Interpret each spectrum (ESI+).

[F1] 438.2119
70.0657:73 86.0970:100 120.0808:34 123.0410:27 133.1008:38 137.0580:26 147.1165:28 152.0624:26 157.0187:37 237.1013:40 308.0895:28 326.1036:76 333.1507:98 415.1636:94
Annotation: Low-mass fragments fit 147.1165 C11H15+, 133.1008 C10H13+, 120.0808 C8H10N+, 70.0657 C4H8N+. Possible markers: 120.0808 (phenylalanine immonium), 70.0657 (proline immonium). RT = 5.8 min

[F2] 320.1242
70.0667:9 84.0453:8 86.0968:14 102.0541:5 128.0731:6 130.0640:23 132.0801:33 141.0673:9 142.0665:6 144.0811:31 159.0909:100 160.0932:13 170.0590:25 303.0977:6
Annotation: [M+H]+ of C15H17N3O5; a weak lead is Tryptophyl-Aspartate, NC(Cc1c[nH]c2ccccc12)C(=O)NC(CC(=O)O)C(=O)O or something close to it. Class: Carboxylic acids and derivatives. Confidence 0.68. RT = 0.8 min.
Assigned peaks: 86.0968 C5H12N+ | 102.0541 C4H8NO2+ | 130.0640 C9H8N+ | 132.0801 C9H10N+ | 144.0811 C10H10N+ | 159.0909 C10H11N2+ | 170.0590 C11H8NO+ | 303.0977 C15H15N2O5+ (NH3 lost)
Possible structures for C15H17N3O5 [M+H]+ (probability): Tryptophyl-Aspartate, NC(Cc1c[nH]c2ccccc12)C(=O)NC(CC(=O)O)C(=O)O (68%) | not listed (32%)

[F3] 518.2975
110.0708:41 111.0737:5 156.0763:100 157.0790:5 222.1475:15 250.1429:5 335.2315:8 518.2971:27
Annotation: Low-mass fragments fit 156.0763 C6H10N3O2+, 110.0708 C5H8N3+. Possible markers: 110.0708 (histidine immonium). RT = 4.8 min

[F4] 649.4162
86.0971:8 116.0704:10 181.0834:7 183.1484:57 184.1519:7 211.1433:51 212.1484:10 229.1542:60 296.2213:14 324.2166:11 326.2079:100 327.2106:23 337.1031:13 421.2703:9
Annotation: Low-mass fragments fit 116.0704 C5H10NO2+. RT = 5.8 min

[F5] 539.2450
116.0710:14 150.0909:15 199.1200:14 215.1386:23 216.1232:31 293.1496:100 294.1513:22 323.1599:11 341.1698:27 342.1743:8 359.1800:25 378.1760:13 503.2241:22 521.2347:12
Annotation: C22H39N2O13+; most likely C22H38N2O13 as [M+H]+. No structure assigned. Confidence 0.89. RT = 0.8 min.
Assigned peaks: 116.0710 C5H10NO2+ | 150.0909 C9H12NO+ | 215.1386 C10H19N2O3+ | 216.1232 C10H18NO4+ | 293.1496 C15H21N2O4+ | 341.1698 C16H25N2O6+ | 359.1800 C16H27N2O7+ | 378.1760 C16H28NO9+ | 503.2241 C22H35N2O11+ (2 H2O lost) | 521.2347 C22H37N2O12+ (H2O lost)

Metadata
Species: Homo sapiens
Instrument: maXis
Preparation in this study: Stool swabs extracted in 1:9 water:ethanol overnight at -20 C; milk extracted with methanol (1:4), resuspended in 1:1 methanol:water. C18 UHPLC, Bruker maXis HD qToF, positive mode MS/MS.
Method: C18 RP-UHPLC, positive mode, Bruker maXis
Material: milk feed
Clinical group: preterm infant
Data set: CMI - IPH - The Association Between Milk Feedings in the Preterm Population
